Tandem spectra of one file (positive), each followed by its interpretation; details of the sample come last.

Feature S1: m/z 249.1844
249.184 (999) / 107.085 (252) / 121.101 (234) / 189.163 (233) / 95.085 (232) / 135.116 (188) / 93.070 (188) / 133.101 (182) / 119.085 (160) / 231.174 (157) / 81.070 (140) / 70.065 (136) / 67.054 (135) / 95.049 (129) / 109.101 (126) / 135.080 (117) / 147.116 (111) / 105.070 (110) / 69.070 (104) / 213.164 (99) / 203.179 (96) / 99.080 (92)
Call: Neutral losses: H2O to 231.174, 2 H2O to 213.164, CH2O2 to 203.179, C2H4O2 to 189.163. By mass alone: 147.116 C11H15+, 135.116 C10H15+, 135.080 C9H11O+, 133.101 C10H13+, 121.101 C9H13+, 119.085 C9H11+, 109.101 C8H13+, 107.085 C8H11+, 105.070 C8H9+, 99.080 C6H11O+, 95.085 C7H11+, 95.049 C6H7O+, 93.070 C7H9+, 81.070 C6H9+, 70.065 C4H8N+, 69.070 C5H9+, 67.054 C5H7+. RT = 4.5 min

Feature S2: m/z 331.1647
157.060 (999) C6H9N2O3+ / 232.060 (536) C12H10NO4+ loss of C6H13N / 263.102 (396) C13H15N2O4+ loss of C5H8 / 303.169 (357) C17H23N2O3+ loss of CO / 204.065 (285) C11H10NO3+ / 218.153 (218) C14H20NO+ / 69.070 (176) C5H9+ / 107.049 (141) C7H7O+ / 244.133 (132) C15H18NO2+ loss of C3H5NO2 / 331.164 (128) precursor / 175.015 (94) / 175.111 (93) C12H15O+ / 148.075 (87) C9H10NO+ / 81.070 (85) C6H9+ / 95.085 (68) C7H11+ / 83.085 (63) C6H11+ / 109.101 (63) C8H13+ / 176.070 (60) C10H10NO2+ / 150.091 (57) C9H12NO+ / 147.068 (56) / 277.215 (53) / 290.172 (53)
Call: Ion formula probably C18H23N2O4+. This spectrum alone may not be enough to confirm it. Confidence 0.66. RT = 4.9 min

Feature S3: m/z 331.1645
157.060 (999) C6H9N2O3+ / 175.111 (483) C12H15O+ / 263.102 (229) C13H15N2O4+ loss of C5H8 / 107.049 (199) C7H7O+ / 331.162 (183) precursor / 94.041 (165) C6H6O+• / 232.060 (83) C12H10NO4+ loss of C6H13N / 69.070 (78) C5H9+ / 204.065 (50) C11H10NO3+ / 81.070 (50) C6H9+ / 244.133 (49) C15H18NO2+ loss of C3H5NO2
Call: Tentatively Saroclazine C, CC(C)=CCOc1ccc(CC2C(=O)N(C)C(=O)C(=O)N2C)cc1 (C18H22N2O4, [M+H]+). Confidence 0.54. RT = 5.2 min.
Ranked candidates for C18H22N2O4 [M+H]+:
  Saroclazine C, CC(C)=CCOc1ccc(CC2C(=O)N(C)C(=O)C(=O)N2C)cc1 (0.54)
  none of these (0.46)

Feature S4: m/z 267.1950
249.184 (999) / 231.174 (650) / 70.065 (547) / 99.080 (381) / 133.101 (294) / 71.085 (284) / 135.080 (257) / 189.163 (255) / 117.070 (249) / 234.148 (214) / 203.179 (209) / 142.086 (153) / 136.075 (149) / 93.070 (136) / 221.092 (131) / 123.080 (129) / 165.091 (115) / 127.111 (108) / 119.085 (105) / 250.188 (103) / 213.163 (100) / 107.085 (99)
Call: Neutral losses: H2O to 249.184, 2 H2O to 231.174, 3 H2O to 213.163, CH2O2 + H2O to 203.179. By mass alone: 135.080 C9H11O+, 133.101 C10H13+, 127.111 C8H15O+, 123.080 C8H11O+, 119.085 C9H11+, 107.085 C8H11+, 99.080 C6H11O+, 93.070 C7H9+, 71.085 C5H11+. RT = 4.9 min

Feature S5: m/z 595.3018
337.158 (999) C25H21O+ / 369.184 (462) C26H25O2+ / 249.106 (347) / 595.302 (297) precursor / 338.161 (81)
Call: Ion formula probably C36H44NaO6+. Another ion of the same compound would help confirm this. Confidence 0.84. RT = 4.2 min

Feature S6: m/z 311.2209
292.190 (999) / 275.200 (827) C18H27O2+ loss of 2 H2O / 154.049 (590) / 81.070 (429) C6H9+ / 293.209 (419) / 95.085 (404) C7H11+ / 97.101 (371) C7H13+ / 109.101 (368) C8H13+ / 107.085 (335) C8H11+ / 99.080 (330) C6H11O+ / 83.085 (330) C6H11+ / 121.101 (318) C9H13+ / 135.117 (310) C10H15+ / 133.101 (305) C10H13+ / 111.080 (297) C7H11O+ / 93.070 (284) C7H9+ / 119.085 (278) C9H11+ / 67.054 (242) C5H7+ / 257.190 (224) C18H25O+ loss of 3 H2O / 69.070 (214) C5H9+ / 125.096 (214) C8H13O+ / 147.117 (211) C11H15+
Call: The ion is C18H31O4+. Confidence 1.00. RT = 4.4 min

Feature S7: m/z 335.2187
335.218 (999) precursor / 317.208 (58) C18H30NaO3+ loss of H2O / 86.060 (31) / 81.070 (30) C6H9+ / 95.085 (27) C7H11+ / 177.066 (26) / 257.080 (25) / 146.023 (25) / 60.045 (21) / 109.101 (21) C8H13+ / 133.101 (18) C10H13+ / 69.070 (18) C5H9+ / 93.070 (18) C7H9+ / 238.085 (17) / 121.101 (17) C9H13+ / 107.085 (16) C8H11+ / 119.085 (16) C9H11+ / 179.070 (16) / 163.111 (15) C11H15O+ / 135.116 (15) C10H15+ / 145.101 (15) C11H13+ / 159.116 (14) C12H15+
Call: C18H32NaO4+; most likely C18H32O4 as [M+Na]+. No structure assigned. This scan alone may not settle the call. Confidence 0.86. RT = 5.0 min

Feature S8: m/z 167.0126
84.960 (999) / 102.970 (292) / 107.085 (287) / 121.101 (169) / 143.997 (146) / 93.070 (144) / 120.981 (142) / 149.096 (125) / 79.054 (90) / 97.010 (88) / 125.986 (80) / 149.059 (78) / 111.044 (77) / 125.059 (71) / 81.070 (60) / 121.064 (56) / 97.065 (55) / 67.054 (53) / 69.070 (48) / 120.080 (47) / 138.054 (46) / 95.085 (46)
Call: Reads as inorganic or metal-containing ion. This scan alone may not settle the call. Confidence 0.78. RT = 4.5 min

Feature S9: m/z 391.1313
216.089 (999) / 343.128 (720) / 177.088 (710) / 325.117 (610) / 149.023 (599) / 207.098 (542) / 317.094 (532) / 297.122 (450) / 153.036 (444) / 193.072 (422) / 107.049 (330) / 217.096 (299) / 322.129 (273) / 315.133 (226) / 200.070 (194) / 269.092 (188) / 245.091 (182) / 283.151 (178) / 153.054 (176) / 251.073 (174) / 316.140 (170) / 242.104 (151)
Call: Reads as metal adduct ion. Confidence 0.55. RT = 4.6 min

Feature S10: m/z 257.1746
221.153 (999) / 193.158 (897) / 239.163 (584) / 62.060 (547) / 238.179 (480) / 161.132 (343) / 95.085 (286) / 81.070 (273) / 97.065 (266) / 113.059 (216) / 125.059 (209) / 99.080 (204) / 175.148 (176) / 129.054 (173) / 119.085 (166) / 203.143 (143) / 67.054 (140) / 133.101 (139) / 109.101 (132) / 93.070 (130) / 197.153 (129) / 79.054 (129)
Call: Neutral losses: 2 H2O to 221.153, 3 H2O to 203.143, C2H4O2 to 197.153, CH2O2 + H2O to 193.158. By mass alone: 129.054 C6H9O3+, 125.059 C7H9O2+, 113.059 C6H9O2+, 109.101 C8H13+, 99.080 C6H11O+, 97.065 C6H9O+, 95.085 C7H11+, 93.070 C7H9+, 81.070 C6H9+, 79.054 C6H7+, 67.054 C5H7+, 62.060 C2H8NO+. RT = 4.1 min

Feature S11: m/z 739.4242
85.028 (999) C4H5O2+ / 253.194 (639) C19H25+ / 129.054 (469) C6H9O3+ / 71.049 (407) C4H7O+ / 271.205 (220) C19H27O+ / 157.101 (188) C12H13+ / 147.065 (182) C6H11O4+ / 721.413 (170) C39H61O12+ loss of H2O / 147.116 (96) C11H15+ / 85.065 (94) C5H9O+ / 109.101 (89) C8H13+ / 579.315 (87) C31H47O10+ / 254.198 (86) / 113.059 (80) C6H9O2+ / 159.116 (79) C12H15+ / 127.039 (78) C6H7O3+ / 121.101 (73) C9H13+ / 111.044 (71) C6H7O2+ / 69.033 (66) C4H5O+ / 83.049 (64) C5H7O+ / 57.034 (64) C3H5O+ / 163.060 (63) C6H11O5+
Call: [M+H]+ of C39H62O13; a weak lead is CC1OC(OC2C(OC3CCC4(C)C(=CCC5C4CCC4(C)C5CC5OC6(CCC(CO)CO6)C(C)C54)C3)OC(CO)C(O)C2O)C(O)C(O)C1O or something close to it. Confidence 0.52. RT = 5.2 min

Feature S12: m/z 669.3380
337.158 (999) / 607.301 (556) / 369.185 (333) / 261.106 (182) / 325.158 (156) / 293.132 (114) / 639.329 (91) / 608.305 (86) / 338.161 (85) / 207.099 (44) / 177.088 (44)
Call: Not annotated. RT = 5.0 min

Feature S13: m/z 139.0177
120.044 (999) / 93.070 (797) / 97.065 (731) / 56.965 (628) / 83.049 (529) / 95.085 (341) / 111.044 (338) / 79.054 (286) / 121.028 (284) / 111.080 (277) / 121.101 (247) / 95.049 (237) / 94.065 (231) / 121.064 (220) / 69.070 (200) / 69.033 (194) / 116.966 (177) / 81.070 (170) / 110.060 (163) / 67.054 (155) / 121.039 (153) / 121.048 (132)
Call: Probably not a sample metabolite as such: calcium adduct ion, CaC4H7N2O+. This scan alone may not settle the call. Confidence 0.77. RT = 4.8 min

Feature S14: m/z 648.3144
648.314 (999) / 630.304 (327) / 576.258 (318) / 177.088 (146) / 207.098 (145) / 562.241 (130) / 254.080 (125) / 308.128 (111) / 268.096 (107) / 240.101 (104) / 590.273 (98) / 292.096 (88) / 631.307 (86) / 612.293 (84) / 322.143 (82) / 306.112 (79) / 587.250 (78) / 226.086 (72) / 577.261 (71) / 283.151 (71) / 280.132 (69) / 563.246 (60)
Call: Neutral losses: H2O to 630.304, 2 H2O to 612.293. RT = 5.0 min

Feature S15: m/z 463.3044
369.141 (999) / 445.293 (498) C27H41O5+ loss of H2O / 353.146 (461) / 285.184 (371) C19H25O2+ / 463.304 (355) precursor / 85.065 (328) C5H9O+ / 297.220 (309) C21H29O+ / 113.059 (286) C6H9O2+ / 409.272 (263) C27H37O3+ loss of 3 H2O / 267.174 (248) / 279.210 (209) / 370.144 (140) / 303.194 (138) C19H27O3+ / 249.163 (132) C19H21+ / 427.283 (123) C27H39O4+ loss of 2 H2O / 387.252 (113) C24H35O4+ loss of C3H8O2 / 159.116 (106) C12H15+ / 67.054 (87) C5H7+ / 446.297 (79) / 143.106 (70) C8H15O2+ / 95.049 (70) C6H7O+ / 444.281 (70)
Call: Ion formula probably C27H43O6+. Class: Steroids and steroid derivatives. Confidence 0.83. RT = 4.1 min

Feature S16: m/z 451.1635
331.130 (999) / 395.101 (983) C15H25O8P2+ loss of C4H8 / 165.031 (551) C5H10O4P+ / 175.015 (528) C6H8O4P+ / 377.090 (450) C15H23O7P2+ loss of C4H10O / 83.049 (401) C5H7O+ / 117.010 (309) / 275.067 (212) / 451.164 (197) precursor / 339.038 (157) C11H17O8P2+ / 321.028 (151) C11H15O7P2+ / 231.077 (125) C10H16O4P+ / 147.020 (124) C5H8O3P+ / 135.020 (121) C4H8O3P+ / 433.153 (119) C19H31O7P2+ loss of H2O / 387.192 (116) / 313.119 (115) C15H22O5P+ / 57.070 (114) C4H9+ / 396.104 (101) / 332.133 (95) / 227.046 (76) C10H12O4P+ / 181.026 (69) C5H10O5P+
Call: Ion formula probably C19H33O8P2+. Confidence 0.61. RT = 4.8 min

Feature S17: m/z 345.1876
177.088 (999) C7H9N6+ / 207.098 (603) / 163.072 (544) C6H7N6+ / 239.124 (94) C9H15N6O2+ / 327.132 (81) / 204.060 (67) / 269.135 (56) C10H17N6O3+ loss of C3H8O2 / 240.101 (50) / 107.049 (47) C7H7O+ / 253.140 (43) C10H17N6O2+ loss of C3H8O3 / 178.092 (42)
Call: Ion formula probably C13H25N6O5+. Another ion of the same compound would help confirm this. Confidence 0.73. RT = 4.3 min

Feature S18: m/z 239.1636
198.112 (999) / 161.132 (618) C12H17+ loss of C2H6O3 / 221.153 (610) C14H21O2+ loss of H2O / 132.044 (461) / 203.143 (439) C14H19O+ loss of 2 H2O / 119.085 (360) C9H11+ / 185.132 (340) C14H17+ loss of 3 H2O / 95.085 (268) C7H11+ / 175.148 (218) C13H19+ loss of CH2O2 + H2O / 81.070 (200) C6H9+ / 208.075 (189) / 107.085 (161) C8H11+ / 93.070 (143) C7H9+ / 105.033 (142) C7H5O+ / 105.070 (137) C8H9+ / 133.048 (131) / 121.101 (130) C9H13+ / 239.163 (126) precursor / 97.065 (121) C6H9O+ / 79.054 (103) C6H7+ / 109.101 (103) C8H13+ / 159.116 (102) C12H15+ loss of C2H8O3
Call: The ion is C14H23O3+. Confidence 1.00. RT = 4.2 min

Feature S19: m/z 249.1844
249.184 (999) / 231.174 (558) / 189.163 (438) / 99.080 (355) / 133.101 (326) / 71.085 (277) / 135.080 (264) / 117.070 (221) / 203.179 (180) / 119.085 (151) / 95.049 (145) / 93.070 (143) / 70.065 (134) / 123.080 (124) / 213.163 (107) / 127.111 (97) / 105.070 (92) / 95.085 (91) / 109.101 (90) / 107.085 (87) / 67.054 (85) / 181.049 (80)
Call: Neutral losses: H2O to 231.174, 2 H2O to 213.163, CH2O2 to 203.179, C2H4O2 to 189.163. By mass alone: 135.080 C9H11O+, 133.101 C10H13+, 127.111 C8H15O+, 123.080 C8H11O+, 119.085 C9H11+, 117.070 C9H9+, 109.101 C8H13+, 107.085 C8H11+, 105.070 C8H9+, 99.080 C6H11O+, 95.085 C7H11+, 95.049 C6H7O+, 93.070 C7H9+, 71.085 C5H11+, 70.065 C4H8N+, 67.054 C5H7+. RT = 5.0 min

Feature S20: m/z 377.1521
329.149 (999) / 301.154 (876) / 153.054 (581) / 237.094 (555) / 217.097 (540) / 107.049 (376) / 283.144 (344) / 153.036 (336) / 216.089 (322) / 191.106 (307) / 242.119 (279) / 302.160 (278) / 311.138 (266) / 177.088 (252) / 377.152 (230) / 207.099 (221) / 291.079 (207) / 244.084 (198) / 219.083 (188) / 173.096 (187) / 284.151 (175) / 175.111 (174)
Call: Reads as metal adduct ion. Confidence 0.58. RT = 4.9 min

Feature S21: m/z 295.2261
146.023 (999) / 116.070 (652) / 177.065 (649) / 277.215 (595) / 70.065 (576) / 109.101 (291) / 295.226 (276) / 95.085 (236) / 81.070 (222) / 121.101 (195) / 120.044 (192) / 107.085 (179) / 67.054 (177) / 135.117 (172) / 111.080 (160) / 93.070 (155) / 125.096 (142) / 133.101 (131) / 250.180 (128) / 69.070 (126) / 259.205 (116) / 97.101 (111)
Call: Neutral losses: H2O to 277.215, 2 H2O to 259.205. By mass alone: 135.117 C10H15+, 133.101 C10H13+, 125.096 C8H13O+, 121.101 C9H13+, 111.080 C7H11O+, 109.101 C8H13+, 107.085 C8H11+, 97.101 C7H13+, 95.085 C7H11+, 93.070 C7H9+, 81.070 C6H9+, 70.065 C4H8N+, 69.070 C5H9+, 67.054 C5H7+. RT = 4.9 min

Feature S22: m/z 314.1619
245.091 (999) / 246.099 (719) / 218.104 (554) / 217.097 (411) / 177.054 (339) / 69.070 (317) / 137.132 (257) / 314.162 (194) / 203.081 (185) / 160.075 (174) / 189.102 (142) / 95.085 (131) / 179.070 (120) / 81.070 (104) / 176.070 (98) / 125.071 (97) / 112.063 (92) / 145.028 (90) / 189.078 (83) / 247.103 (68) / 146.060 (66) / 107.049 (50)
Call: Neutral losses: C5H8 to 246.099. By mass alone: 137.132 C10H17+, 125.071 C6H9N2O+, 107.049 C7H7O+, 95.085 C7H11+, 81.070 C6H9+, 69.070 C5H9+. RT = 4.7 min

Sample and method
Study organism: Alternaria
Instrument: Q Exactive
Method: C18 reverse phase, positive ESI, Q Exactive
Extract: ethyl acetate
Material: fungal culture extract
Time: 3 weeks
Project: Chemical and Genetic Fungal Diversity
